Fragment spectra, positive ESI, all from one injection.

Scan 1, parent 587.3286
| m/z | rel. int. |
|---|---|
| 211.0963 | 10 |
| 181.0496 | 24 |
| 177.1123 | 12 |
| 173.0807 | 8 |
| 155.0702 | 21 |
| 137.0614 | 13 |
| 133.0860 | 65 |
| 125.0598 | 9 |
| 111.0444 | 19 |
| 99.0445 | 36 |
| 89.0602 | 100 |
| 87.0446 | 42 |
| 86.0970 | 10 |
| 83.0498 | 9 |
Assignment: By mass alone: 133.0860 C6H13O3+, 125.0598 C7H9O2+, 111.0444 C6H7O2+, 99.0445 C5H7O2+, 89.0602 C4H9O2+, 87.0446 C4H7O2+, 86.0970 C5H12N+, 83.0498 C5H7O+. Retention time: 147 s.

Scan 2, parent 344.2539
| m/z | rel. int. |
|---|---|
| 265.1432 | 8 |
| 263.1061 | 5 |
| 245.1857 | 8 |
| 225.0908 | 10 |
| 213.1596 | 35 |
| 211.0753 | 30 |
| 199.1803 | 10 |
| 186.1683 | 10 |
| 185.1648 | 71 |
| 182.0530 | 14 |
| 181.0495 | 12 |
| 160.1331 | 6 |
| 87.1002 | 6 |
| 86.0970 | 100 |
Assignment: [M+H]+ of C17H33N3O4; a weak lead is Val-Leu-Ile, CCC(C)C(NC(=O)C(CC(C)C)NC(=O)C(N)C(C)C)C(=O)O or something close to it. Class: Polypeptides. Estimated probability 0.50. Retention time: 147 s.
Fragment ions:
245.1857: C12H25N2O3+
213.1596: C11H21N2O2+
199.1803: C11H23N2O+
185.1648: C10H21N2O+
181.0495: C9H9O4+
160.1331: C8H18NO2+
86.0970: C5H12N+

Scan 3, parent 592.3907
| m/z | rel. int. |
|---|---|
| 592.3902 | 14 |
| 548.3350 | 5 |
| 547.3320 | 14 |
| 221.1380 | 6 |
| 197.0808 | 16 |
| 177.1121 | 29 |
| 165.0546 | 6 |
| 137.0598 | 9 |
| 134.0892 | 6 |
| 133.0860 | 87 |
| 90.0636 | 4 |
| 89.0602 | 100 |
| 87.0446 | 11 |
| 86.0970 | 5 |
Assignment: Ion C26H58NO13+, likely [M+NH4]+ of C26H54O13; structure open. Class: Organooxygen compounds. Estimated probability 0.76. Retention time: 147 s.
Chance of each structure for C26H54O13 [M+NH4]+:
CCOCCOCCOCCOCCOCCOCCOCCOCCOCCOCCOCCOCCO (0.43)
OCCOCCOCCOCCOCCOCCCCOCCOCCOCCOCCOCCOCCO (0.05)
something else (0.52)
Fragment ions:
592.3902: precursor
547.3320: C24H51O13+
221.1380: C10H21O5+
197.0808: C10H13O4+
177.1121: C8H17O4+
165.0546: C9H9O3+
137.0598: C8H9O2+
133.0860: C6H13O3+
89.0602: C4H9O2+
87.0446: C4H7O2+

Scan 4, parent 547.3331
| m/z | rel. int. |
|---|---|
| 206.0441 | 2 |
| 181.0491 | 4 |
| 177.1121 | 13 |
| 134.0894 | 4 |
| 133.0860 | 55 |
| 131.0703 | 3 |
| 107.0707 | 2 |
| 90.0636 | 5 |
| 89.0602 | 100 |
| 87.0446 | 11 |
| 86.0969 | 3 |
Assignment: [M+H]+ of C24H50O13, probably dodecaethylene glycol, OCCOCCOCCOCCOCCOCCOCCOCCOCCOCCOCCOCCO. Class: Organooxygen compounds. Estimated probability 0.83. Retention time: 148 s.
Chance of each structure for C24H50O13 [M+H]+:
dodecaethylene glycol, OCCOCCOCCOCCOCCOCCOCCOCCOCCOCCOCCOCCO (0.83)
something else (0.17)
Fragment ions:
177.1121: C8H17O4+
133.0860: C6H13O3+
89.0602: C4H9O2+
87.0446: C4H7O2+

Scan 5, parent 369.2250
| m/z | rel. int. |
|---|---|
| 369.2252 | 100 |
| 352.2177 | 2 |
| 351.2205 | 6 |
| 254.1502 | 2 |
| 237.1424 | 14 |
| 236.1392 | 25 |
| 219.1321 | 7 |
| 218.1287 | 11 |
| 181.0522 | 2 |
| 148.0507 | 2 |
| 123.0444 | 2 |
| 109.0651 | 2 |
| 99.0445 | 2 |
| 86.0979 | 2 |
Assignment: Ion formula probably C20H33O6+. A better scan would help confirm this. Retention time: 149 s.

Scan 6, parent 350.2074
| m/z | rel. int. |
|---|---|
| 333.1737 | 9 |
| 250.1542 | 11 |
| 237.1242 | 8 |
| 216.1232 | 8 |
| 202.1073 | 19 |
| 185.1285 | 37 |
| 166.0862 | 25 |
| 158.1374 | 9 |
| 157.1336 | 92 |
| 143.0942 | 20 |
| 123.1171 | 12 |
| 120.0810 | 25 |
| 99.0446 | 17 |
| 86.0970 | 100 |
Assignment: Ion formula probably C18H28N3O4+. Estimated probability 0.57. Retention time: 149 s.
Chance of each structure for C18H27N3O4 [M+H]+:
Ile-Ala-Phe, CCC(C)C(N)C(=O)NC(C)C(=O)NC(Cc1ccccc1)C(=O)O (0.14)
Leu-Ala-Phe, CC(C)CC(N)C(=O)NC(C)C(=O)NC(Cc1ccccc1)C(=O)O (0.11)
Ala-Leu-Phe, CC(C)CC(NC(=O)C(C)N)C(=O)NC(Cc1ccccc1)C(=O)O (0.09)
Ala-Ile-Phe, CCC(C)C(NC(=O)C(C)N)C(=O)NC(Cc1ccccc1)C(=O)O (0.08)
something else (0.58)
Fragment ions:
250.1542: C13H20N3O2+
237.1242: C12H17N2O3+
216.1232: C10H18NO4+
202.1073: C9H16NO4+
185.1285: C9H17N2O2+
166.0862: C9H12NO2+
157.1336: C8H17N2O+
123.1171: C9H15+
120.0810: C8H10N+
99.0446: C5H7O2+
86.0970: C5H12N+

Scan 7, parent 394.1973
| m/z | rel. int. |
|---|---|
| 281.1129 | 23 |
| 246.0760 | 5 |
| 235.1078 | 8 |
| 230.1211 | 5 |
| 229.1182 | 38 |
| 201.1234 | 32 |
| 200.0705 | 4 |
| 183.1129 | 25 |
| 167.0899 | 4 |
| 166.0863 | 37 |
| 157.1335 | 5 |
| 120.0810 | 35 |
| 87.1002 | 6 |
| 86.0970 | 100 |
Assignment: Ion C19H28N3O6+, likely [M+H]+ of C19H27N3O6; structure open. Estimated probability 0.99. Retention time: 149 s.
Chance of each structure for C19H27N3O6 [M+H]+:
Ile-Asp-Phe, CCC(C)C(N)C(=O)NC(CC(=O)O)C(=O)NC(Cc1ccccc1)C(=O)O (0.30)
Leu-Asp-Phe, CC(C)CC(N)C(=O)NC(CC(=O)O)C(=O)NC(Cc1ccccc1)C(=O)O (0.12)
something else (0.58)
Fragment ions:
281.1129: C13H17N2O5+
246.0760: C13H12NO4+
235.1078: C12H15N2O3+
229.1182: C10H17N2O4+
201.1234: C9H17N2O3+
200.0705: C12H10NO2+
183.1129: C9H15N2O2+
166.0863: C9H12NO2+
157.1335: C8H17N2O+
120.0810: C8H10N+
86.0970: C5H12N+

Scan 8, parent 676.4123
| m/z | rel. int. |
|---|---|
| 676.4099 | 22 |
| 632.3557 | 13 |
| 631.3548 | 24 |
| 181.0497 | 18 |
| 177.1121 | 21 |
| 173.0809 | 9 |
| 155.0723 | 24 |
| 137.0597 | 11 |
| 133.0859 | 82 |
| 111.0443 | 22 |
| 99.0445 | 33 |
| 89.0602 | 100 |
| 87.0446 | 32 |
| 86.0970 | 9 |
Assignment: Ion formula probably C30H62NO15+. Estimated probability 0.59. Retention time: 150 s.
Fragment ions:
676.4099: precursor
631.3548: C28H55O15+
181.0497: C9H9O4+
177.1121: C8H17O4+
173.0809: C8H13O4+
155.0723: C11H9N+•
137.0597: C8H9O2+
133.0859: C6H13O3+
111.0443: C6H7O2+
99.0445: C5H7O2+
89.0602: C4H9O2+
87.0446: C4H7O2+

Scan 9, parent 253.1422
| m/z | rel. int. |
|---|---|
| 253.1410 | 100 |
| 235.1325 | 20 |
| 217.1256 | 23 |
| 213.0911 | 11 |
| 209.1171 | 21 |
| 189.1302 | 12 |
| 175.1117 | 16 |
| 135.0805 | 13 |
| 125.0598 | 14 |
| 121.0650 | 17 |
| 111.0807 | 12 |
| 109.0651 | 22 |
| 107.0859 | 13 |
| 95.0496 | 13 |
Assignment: Precursor loses H2O to 235.1325. By mass alone: 135.0805 C9H11O+, 125.0598 C7H9O2+, 121.0650 C8H9O+, 111.0807 C7H11O+, 109.0651 C7H9O+, 107.0859 C8H11+, 95.0496 C6H7O+. Retention time: 156 s.

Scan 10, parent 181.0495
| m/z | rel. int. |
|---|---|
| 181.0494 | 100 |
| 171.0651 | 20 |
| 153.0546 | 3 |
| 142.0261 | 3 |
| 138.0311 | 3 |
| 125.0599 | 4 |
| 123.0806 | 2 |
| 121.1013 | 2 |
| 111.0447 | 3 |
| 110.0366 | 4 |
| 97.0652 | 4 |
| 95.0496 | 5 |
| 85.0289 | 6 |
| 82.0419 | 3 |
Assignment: [M+H-H2O]+ of C9H10O5; best candidate, uncertain: Syringic acid, COc1cc(C(=O)O)cc(OC)c1O. Estimated probability 0.57. Retention time: 157 s.
Chance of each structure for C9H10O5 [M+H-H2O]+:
Syringic acid, COc1cc(C(=O)O)cc(OC)c1O (0.57)
3-Hydroxy-4,5-dimethoxybenzoic acid, COc1cc(C(=O)O)cc(O)c1OC (0.04)
something else (0.39)
Fragment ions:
181.0494: precursor
153.0546: C8H9O3+
142.0261: C6H6O4+•
138.0311: C7H6O3+•
125.0599: C7H9O2+
111.0447: C6H7O2+
110.0366: C6H6O2+•
97.0652: C6H9O+
95.0496: C6H7O+
85.0289: C4H5O2+

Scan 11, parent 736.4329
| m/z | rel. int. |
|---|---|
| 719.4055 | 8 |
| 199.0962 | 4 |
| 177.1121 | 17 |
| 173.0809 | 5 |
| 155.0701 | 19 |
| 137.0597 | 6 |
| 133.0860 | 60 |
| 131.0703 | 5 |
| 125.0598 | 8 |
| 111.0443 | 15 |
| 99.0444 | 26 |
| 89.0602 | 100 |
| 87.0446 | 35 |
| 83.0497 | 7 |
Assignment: Ion C32H66NO17+, likely [M+NH4]+ of C32H62O17; structure open. Estimated probability 0.87. Retention time: 158 s.
Chance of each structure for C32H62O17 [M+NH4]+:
OCCOCCOCCOCCOCCOCCOCCOC1COC2C(OCCOCCOCCOCCOCCOCCO)COC12 (in silico) (0.12)
something else (0.88)
Fragment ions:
719.4055: C32H63O17+
199.0962: C10H15O4+
177.1121: C8H17O4+
173.0809: C8H13O4+
155.0701: C8H11O3+
137.0597: C8H9O2+
133.0860: C6H13O3+
131.0703: C6H11O3+
125.0598: C7H9O2+
111.0443: C6H7O2+
99.0444: C5H7O2+
89.0602: C4H9O2+
87.0446: C4H7O2+
83.0497: C5H7O+

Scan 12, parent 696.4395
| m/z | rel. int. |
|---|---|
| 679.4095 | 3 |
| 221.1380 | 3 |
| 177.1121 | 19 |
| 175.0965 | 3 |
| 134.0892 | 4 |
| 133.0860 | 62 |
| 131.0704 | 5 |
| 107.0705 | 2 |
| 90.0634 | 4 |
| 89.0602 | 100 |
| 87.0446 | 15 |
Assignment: [M+NH4]+ of C30H62O16, probably HO-PEG15-OH, OCCOCCOCCOCCOCCOCCOCCOCCOCCOCCOCCOCCOCCOCCOCCO. Estimated probability 0.89. Retention time: 160 s.
Chance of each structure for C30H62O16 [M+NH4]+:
HO-PEG15-OH, OCCOCCOCCOCCOCCOCCOCCOCCOCCOCCOCCOCCOCCOCCOCCO (0.89)
something else (0.11)
Fragment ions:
177.1121: C8H17O4+
133.0860: C6H13O3+
131.0704: C6H11O3+
89.0602: C4H9O2+
87.0446: C4H7O2+

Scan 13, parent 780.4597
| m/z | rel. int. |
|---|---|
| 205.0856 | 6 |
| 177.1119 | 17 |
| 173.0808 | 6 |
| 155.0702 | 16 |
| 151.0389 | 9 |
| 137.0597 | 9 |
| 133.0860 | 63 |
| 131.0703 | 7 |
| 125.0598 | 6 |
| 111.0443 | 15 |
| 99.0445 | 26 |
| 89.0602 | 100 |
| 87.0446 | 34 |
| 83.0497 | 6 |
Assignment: By mass alone: 133.0860 C6H13O3+, 131.0703 C6H11O3+, 125.0598 C7H9O2+, 111.0443 C6H7O2+, 99.0445 C5H7O2+, 89.0602 C4H9O2+, 87.0446 C4H7O2+, 83.0497 C5H7O+. Retention time: 161 s.

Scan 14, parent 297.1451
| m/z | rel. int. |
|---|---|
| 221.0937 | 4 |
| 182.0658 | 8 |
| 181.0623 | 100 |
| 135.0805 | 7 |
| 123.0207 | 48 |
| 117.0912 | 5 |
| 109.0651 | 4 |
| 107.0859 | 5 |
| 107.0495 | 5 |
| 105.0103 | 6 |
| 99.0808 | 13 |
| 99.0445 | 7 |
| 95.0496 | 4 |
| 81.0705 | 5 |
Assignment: Tentative formulas, best first: C12H26O6P+ (95% of fragment height). If right, neutral C12H25O6P, [M+H]+. If C12H26O6P+: peaks explained: 221.0937 C9H18O4P+, 181.0623 C6H14O4P+, 135.0805 C9H11O+, 123.0207 C3H8O3P+, 117.0912 C6H13O2+, 107.0859 C8H11+, 107.0495 C7H7O+, 99.0808 C6H11O+, 99.0445 C5H7O2+, 81.0705 C6H9+. Retention time: 162 s.

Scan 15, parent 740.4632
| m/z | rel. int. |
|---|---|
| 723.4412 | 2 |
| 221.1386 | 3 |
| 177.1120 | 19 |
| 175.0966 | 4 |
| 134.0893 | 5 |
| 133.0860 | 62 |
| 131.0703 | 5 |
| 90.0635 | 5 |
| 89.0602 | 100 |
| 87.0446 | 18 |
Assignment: [M+NH4]+ of C32H66O17, probably HO-PEG16-OH, OCCOCCOCCOCCOCCOCCOCCOCCOCCOCCOCCOCCOCCOCCOCCOCCO. Estimated probability 0.84. Retention time: 163 s.
Chance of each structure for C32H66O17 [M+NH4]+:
HO-PEG16-OH, OCCOCCOCCOCCOCCOCCOCCOCCOCCOCCOCCOCCOCCOCCOCCOCCO (0.84)
something else (0.16)
Fragment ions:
177.1120: C8H17O4+
133.0860: C6H13O3+
131.0703: C6H11O3+
89.0602: C4H9O2+
87.0446: C4H7O2+

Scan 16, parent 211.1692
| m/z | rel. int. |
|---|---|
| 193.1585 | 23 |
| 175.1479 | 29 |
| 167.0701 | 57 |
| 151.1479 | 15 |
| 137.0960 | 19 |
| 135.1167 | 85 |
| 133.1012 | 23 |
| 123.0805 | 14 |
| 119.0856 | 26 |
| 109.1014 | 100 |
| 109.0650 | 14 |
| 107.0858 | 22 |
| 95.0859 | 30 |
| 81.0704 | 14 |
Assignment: Ion C13H23O2+, likely [M+H]+ of C13H22O2; structure open. Estimated probability 0.82. Retention time: 165 s.
Fragment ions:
193.1585: C13H21O+
175.1479: C13H19+
151.1479: C11H19+
137.0960: C9H13O+
135.1167: C10H15+
133.1012: C10H13+
123.0805: C8H11O+
109.1014: C8H13+
109.0650: C7H9O+
107.0858: C8H11+
95.0859: C7H11+
81.0704: C6H9+

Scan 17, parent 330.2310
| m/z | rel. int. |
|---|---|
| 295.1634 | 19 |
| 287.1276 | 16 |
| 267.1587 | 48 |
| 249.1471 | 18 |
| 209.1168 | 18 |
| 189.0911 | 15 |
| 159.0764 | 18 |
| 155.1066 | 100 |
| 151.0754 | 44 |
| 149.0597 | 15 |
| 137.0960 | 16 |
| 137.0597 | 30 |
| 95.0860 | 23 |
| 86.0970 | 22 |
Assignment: By mass alone: 95.0860 C7H11+, 86.0970 C5H12N+. Retention time: 171 s.

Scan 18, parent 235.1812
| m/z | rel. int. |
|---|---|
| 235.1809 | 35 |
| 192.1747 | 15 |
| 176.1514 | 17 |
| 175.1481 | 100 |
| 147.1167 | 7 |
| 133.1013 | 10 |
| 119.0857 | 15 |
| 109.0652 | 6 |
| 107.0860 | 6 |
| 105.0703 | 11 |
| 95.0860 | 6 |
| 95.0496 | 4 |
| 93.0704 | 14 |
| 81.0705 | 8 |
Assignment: Ion C14H23N2O+, likely [M+H]+ of C14H22N2O; structure open. Estimated probability 0.82. Retention time: 174 s.
Fragment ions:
235.1809: precursor
192.1747: C13H22N+
175.1481: C13H19+
147.1167: C11H15+
133.1013: C10H13+
119.0857: C9H11+
109.0652: C7H9O+
107.0860: C8H11+
105.0703: C8H9+
95.0860: C7H11+
93.0704: C7H9+
81.0705: C6H9+

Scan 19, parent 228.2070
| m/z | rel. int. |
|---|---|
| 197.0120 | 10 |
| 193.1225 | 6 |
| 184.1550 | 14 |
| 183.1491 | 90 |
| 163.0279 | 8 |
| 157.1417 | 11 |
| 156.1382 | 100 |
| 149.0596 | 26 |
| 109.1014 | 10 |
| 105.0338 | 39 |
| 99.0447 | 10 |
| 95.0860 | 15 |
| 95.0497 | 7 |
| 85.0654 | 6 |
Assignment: Ion formula probably C12H26N3O+. A better scan would help confirm this. Estimated probability 0.84. Retention time: 177 s.
Fragment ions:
183.1491: C10H19N2O+
156.1382: C9H18NO+
109.1014: C8H13+
105.0338: C7H5O+
95.0860: C7H11+
95.0497: C6H7O+
85.0654: C5H9O+

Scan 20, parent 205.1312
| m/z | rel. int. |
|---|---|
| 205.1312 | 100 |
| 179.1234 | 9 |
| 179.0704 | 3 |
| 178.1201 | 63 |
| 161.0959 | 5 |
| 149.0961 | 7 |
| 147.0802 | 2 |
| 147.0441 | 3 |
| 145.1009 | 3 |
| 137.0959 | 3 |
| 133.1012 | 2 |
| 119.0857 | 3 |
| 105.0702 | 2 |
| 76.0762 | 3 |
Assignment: Ion formula probably C10H18N2NaO+. Estimated probability 0.85. Retention time: 178 s.
Fragment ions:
205.1312: precursor
178.1201: C9H17NNaO+
149.0961: C10H13O+
137.0959: C9H13O+
119.0857: C9H11+
76.0762: C3H10NO+

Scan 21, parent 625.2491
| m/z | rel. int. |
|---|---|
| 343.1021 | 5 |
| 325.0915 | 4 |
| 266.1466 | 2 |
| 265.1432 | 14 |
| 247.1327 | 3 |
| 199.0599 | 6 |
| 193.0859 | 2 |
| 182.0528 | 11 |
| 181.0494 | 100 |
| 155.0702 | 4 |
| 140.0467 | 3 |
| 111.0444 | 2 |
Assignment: [M+H]+ of C30H40O14; a weak lead is COc1cc(C(=O)OCC2OC(OC3CC4(C)COC(C)(C3)C4(O)C=CC(C)=CC(=O)O)C(O)C(O)C2O)cc(OC)c1O or something close to it. Estimated probability 0.64. Retention time: 179 s.
Chance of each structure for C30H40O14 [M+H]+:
COc1cc(C(=O)OCC2OC(OC3CC4(C)COC(C)(C3)C4(O)C=CC(C)=CC(=O)O)C(O)C(O)C2O)cc(OC)c1O (0.64)
something else (0.36)
Fragment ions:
343.1021: C15H19O9+
265.1432: C15H21O4+
199.0599: C9H11O5+
181.0494: C9H9O4+
155.0702: C8H11O3+

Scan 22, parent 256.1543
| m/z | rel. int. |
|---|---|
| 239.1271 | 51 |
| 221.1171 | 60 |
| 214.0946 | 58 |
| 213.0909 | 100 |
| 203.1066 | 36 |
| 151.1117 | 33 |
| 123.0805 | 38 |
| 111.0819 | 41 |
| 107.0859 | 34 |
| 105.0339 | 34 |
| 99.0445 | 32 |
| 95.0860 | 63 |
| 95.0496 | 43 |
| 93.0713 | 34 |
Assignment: Composition C13H22NO4+; not identified further. Estimated probability 0.99. Retention time: 181 s.
Fragment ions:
239.1271: C13H19O4+
221.1171: C13H17O3+
203.1066: C13H15O2+
151.1117: C10H15O+
123.0805: C8H11O+
107.0859: C8H11+
105.0339: C7H5O+
99.0445: C5H7O2+
95.0860: C7H11+
95.0496: C6H7O+

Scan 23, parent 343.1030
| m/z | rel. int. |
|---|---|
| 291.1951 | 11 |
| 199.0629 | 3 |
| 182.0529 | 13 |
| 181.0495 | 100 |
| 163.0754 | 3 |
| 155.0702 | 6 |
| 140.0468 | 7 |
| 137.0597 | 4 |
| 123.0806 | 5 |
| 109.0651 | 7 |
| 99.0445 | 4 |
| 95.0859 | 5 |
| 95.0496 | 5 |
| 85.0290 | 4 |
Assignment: Ion C15H19O9+, likely [M+H]+ of C15H18O9; structure open. Estimated probability 0.75. Retention time: 194 s.
Fragment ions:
181.0495: C9H9O4+
155.0702: C8H11O3+
123.0806: C8H11O+
109.0651: C7H9O+
99.0445: C5H7O2+
95.0859: C7H11+
95.0496: C6H7O+

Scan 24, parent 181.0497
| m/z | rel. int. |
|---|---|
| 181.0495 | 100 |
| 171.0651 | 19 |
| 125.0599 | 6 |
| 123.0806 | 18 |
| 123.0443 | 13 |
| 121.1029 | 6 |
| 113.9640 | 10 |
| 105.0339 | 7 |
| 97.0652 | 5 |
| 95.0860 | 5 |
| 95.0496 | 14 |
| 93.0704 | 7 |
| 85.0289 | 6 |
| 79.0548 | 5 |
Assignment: Composition C9H9O4+; not identified further. Retention time: 194 s.

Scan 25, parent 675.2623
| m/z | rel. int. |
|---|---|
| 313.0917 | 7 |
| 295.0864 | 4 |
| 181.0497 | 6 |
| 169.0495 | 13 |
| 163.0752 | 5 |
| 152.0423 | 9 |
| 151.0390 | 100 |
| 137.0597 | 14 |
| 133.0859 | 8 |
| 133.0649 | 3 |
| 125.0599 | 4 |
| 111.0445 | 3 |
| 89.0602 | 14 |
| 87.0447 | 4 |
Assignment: [M+H]+ of C34H42O14; a weak lead is COc1cc(CC(CO)C(CO)Cc2ccc(OC3OC(COC(=O)c4ccc(O)c(OC)c4)C(O)C(O)C3O)c(OC)c2)ccc1O or something close to it. Class: Lignan glycosides. Estimated probability 0.52. Retention time: 195 s.
Chance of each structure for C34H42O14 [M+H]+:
COc1cc(CC(CO)C(CO)Cc2ccc(OC3OC(COC(=O)c4ccc(O)c(OC)c4)C(O)C(O)C3O)c(OC)c2)ccc1O (0.41)
something else (0.59)
Fragment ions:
313.0917: C14H17O8+
181.0497: C9H9O4+
169.0495: C8H9O4+
163.0752: C10H11O2+
151.0390: C8H7O3+
137.0597: C8H9O2+
133.0859: C6H13O3+
89.0602: C4H9O2+

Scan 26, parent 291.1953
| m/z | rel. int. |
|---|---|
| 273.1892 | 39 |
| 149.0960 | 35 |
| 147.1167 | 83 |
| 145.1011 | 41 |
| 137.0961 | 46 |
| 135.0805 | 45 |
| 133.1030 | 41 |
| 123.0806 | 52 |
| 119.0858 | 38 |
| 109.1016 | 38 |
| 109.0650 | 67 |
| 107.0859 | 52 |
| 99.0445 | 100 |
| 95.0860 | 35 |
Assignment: Tentative formulas, best first: C18H27O3+ (78% of fragment height). If C18H27O3+: fragments: 149.0960 C10H13O+, 147.1167 C11H15+, 145.1011 C11H13+, 137.0961 C9H13O+, 135.0805 C9H11O+, 123.0806 C8H11O+, 119.0858 C9H11+, 109.1016 C8H13+, 109.0650 C7H9O+, 107.0859 C8H11+, 99.0445 C5H7O2+, 95.0860 C7H11+. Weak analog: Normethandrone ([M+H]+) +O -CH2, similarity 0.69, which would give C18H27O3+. Retention time: 196 s.

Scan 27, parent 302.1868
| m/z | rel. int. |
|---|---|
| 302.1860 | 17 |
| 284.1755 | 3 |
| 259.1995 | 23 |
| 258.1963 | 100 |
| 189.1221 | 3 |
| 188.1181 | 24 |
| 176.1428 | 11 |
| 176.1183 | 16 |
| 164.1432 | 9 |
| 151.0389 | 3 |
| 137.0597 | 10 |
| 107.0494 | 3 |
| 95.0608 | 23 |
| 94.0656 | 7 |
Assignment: Precursor loses CO2 to 258.1963. Tentative formulas, best first: C17H24N3O2+ (85% of fragment height). If right, neutral C17H23N3O2, [M+H]+. If C17H24N3O2+: assigned ions: 258.1963 C16H24N3+, 188.1181 C11H14N3+, 176.1428 C12H18N+, 176.1183 C10H14N3+, 164.1432 C11H18N+, 137.0597 C8H9O2+, 95.0608 C5H7N2+, 94.0656 C6H8N+. Retention time: 196 s.

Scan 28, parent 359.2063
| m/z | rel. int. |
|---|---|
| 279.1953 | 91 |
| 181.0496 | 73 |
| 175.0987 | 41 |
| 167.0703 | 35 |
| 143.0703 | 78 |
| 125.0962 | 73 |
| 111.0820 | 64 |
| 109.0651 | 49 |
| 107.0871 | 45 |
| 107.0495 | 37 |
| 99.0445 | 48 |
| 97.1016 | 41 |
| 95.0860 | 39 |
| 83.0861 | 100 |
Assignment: Tentative formulas, best first: C18H31O7+ (81% of fragment height). If C18H31O7+: assigned ions: 279.1953 C17H27O3+, 181.0496 C9H9O4+, 167.0703 C9H11O3+, 143.0703 C7H11O3+, 125.0962 C8H13O+, 109.0651 C7H9O+, 107.0495 C7H7O+, 99.0445 C5H7O2+, 97.1016 C7H13+, 95.0860 C7H11+, 83.0861 C6H11+. Retention time: 200 s.

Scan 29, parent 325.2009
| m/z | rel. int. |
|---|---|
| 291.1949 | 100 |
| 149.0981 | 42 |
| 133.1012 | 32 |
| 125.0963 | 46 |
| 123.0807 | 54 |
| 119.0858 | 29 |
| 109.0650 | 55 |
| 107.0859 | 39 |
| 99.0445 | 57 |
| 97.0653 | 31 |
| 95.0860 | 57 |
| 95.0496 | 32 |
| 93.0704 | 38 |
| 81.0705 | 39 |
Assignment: Composition C18H29O5+; not identified further. Estimated probability 1.00. Retention time: 202 s.
Fragment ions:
133.1012: C10H13+
125.0963: C8H13O+
123.0807: C8H11O+
119.0858: C9H11+
109.0650: C7H9O+
107.0859: C8H11+
99.0445: C5H7O2+
97.0653: C6H9O+
95.0860: C7H11+
95.0496: C6H7O+
93.0704: C7H9+
81.0705: C6H9+

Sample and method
Organism: Homo sapiens
Acquired on: Q Exactive
Preparation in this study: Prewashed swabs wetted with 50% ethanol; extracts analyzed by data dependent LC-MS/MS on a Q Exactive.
Extract: 50% ethanol swab
Material: skin and surface swab
Dataset: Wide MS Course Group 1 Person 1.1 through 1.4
